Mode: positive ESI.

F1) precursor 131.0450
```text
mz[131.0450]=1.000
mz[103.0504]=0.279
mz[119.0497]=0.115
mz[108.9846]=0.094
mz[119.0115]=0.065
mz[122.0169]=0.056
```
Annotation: Tentative composition C4H7N2O3+. Retention time: 165 s.

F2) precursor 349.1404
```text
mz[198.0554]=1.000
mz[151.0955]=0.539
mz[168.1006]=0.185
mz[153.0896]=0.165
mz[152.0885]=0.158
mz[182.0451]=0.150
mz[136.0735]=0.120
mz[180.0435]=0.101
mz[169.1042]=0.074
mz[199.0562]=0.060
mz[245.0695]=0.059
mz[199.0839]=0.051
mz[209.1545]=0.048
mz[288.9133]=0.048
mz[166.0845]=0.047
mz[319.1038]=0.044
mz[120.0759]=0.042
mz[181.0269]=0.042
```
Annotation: Tentative composition C20H22NaO4+. Another ion of the same compound would help confirm this. Some main peaks are unassigned, so the spectrum may be mixed. Retention time: 166 s.

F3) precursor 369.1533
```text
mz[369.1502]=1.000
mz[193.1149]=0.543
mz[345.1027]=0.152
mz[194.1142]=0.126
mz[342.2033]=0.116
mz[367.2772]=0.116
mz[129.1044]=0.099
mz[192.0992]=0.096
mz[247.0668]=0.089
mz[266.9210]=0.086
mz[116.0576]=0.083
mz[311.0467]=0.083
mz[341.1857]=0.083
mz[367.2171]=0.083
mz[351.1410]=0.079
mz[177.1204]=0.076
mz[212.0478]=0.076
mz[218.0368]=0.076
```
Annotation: Composition C16H26NaO8+; not identified further. A better scan would help confirm this. Retention time: 167 s.

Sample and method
Organism: Homo sapiens
Mass spectrometer: maXis
Clinical group: healthy
Material: urine
Dataset: DrugMetabolism
Repository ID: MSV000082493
